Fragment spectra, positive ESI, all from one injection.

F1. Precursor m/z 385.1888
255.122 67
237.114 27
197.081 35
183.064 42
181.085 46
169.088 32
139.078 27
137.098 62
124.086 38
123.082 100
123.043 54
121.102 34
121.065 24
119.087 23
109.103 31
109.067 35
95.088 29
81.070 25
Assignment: Low-mass fragments fit 121.102 C9H13+, 109.103 C8H13+. Elutes at 10.6 min.

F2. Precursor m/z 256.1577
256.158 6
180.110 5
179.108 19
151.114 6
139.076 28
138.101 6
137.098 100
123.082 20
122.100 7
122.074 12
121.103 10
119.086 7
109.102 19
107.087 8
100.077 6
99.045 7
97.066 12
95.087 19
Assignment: Ion formula C13H22NO4+; adduct and structure open. Much of the strong signal is not assigned to this ion. Elutes at 10.6 min.

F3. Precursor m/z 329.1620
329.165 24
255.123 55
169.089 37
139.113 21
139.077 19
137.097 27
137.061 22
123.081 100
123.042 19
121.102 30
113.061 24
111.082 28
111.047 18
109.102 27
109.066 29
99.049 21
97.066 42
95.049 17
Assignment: Low-mass fragments fit 121.102 C9H13+, 113.061 C6H9O2+, 109.102 C8H13+. Elutes at 10.7 min.

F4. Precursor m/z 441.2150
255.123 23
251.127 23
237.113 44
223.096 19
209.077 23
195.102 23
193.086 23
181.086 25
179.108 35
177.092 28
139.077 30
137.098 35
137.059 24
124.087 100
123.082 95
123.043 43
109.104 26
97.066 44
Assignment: Unassigned. Elutes at 10.8 min.

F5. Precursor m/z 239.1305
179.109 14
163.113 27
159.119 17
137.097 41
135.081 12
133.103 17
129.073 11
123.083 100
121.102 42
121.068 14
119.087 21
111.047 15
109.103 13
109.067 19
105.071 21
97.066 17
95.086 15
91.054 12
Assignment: Ion formula C13H19O4+; adduct and structure open. A better scan would help confirm this. Much of the strong signal is not assigned to this ion. Elutes at 10.8 min.

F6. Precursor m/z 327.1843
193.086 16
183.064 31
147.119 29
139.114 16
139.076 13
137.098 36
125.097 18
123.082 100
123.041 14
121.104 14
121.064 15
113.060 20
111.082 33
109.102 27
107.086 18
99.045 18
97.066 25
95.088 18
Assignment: Precursor loses C6H12O6 to 147.119. Low-mass fragments fit 137.098 C9H13O+, 109.102 C8H13+, 107.086 C8H11+. Elutes at 11.0 min.

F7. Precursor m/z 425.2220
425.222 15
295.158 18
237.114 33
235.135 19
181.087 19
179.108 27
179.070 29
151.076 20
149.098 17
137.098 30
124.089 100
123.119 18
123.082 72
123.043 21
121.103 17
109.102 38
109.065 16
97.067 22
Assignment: Low-mass fragments fit 109.102 C8H13+. Elutes at 11.3 min.

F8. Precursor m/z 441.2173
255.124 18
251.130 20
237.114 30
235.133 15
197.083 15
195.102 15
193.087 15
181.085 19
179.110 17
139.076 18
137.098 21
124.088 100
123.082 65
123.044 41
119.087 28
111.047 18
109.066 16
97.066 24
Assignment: No confident match or formula. Elutes at 11.3 min.

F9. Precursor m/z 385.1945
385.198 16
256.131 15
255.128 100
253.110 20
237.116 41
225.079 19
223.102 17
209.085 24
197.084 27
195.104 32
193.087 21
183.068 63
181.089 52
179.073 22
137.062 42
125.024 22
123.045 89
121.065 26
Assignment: Formula candidates: C22H29N2O2S+ 0.16. Elutes at 12.6 min.

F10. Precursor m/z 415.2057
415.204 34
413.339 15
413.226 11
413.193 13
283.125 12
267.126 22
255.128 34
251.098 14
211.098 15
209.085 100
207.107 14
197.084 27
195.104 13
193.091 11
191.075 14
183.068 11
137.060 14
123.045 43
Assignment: Formula candidates: C23H31N2O3S+ 0.10. Elutes at 12.9 min.

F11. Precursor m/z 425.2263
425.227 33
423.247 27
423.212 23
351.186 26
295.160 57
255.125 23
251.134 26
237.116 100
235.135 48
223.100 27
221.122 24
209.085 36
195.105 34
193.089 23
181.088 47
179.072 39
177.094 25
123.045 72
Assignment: Formula candidates: C25H33N2O2S+ 0.12. Elutes at 12.9 min.

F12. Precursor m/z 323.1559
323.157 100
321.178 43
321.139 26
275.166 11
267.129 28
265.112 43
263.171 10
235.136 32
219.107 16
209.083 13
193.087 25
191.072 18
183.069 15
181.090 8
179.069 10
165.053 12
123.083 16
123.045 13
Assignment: Unassigned. Elutes at 13.0 min.

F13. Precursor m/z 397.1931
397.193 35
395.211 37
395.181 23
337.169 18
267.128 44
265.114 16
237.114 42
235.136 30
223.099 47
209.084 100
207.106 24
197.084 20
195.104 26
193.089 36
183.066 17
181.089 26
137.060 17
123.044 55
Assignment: Probably not a sample metabolite as such: calcium adduct ion, CaC14H33N2O8+. Estimated probability 0.69. Elutes at 13.1 min.

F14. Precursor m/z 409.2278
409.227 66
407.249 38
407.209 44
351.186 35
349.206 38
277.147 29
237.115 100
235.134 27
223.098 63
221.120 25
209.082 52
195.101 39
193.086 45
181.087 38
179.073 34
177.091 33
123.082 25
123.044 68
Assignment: Precursor loses C2H4O2 to 349.206. Elutes at 13.2 min.

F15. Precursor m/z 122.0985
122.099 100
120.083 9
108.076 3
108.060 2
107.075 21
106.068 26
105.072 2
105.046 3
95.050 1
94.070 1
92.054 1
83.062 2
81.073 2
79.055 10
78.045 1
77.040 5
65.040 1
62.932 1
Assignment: Precursor loses C2H7N to 77.040. Low-mass fragments fit 79.055 C6H7+. Elutes at 13.2 min.

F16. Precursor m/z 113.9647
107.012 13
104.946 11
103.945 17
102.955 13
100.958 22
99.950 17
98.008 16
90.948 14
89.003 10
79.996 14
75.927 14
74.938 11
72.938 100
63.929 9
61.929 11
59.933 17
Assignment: Reads as inorganic or metal-containing ion. Estimated probability 0.80. Elutes at 13.3 min.

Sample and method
Sample origin: Homo sapiens
MS platform: maXis
Preparation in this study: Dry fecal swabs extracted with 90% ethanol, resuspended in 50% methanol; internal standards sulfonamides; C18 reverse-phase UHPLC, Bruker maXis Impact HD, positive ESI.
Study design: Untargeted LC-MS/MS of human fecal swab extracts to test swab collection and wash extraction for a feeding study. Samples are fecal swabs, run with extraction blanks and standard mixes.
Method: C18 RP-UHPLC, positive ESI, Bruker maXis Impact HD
Material: feces (swab extract)
Extract: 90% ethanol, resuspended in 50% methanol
Study: feeding study
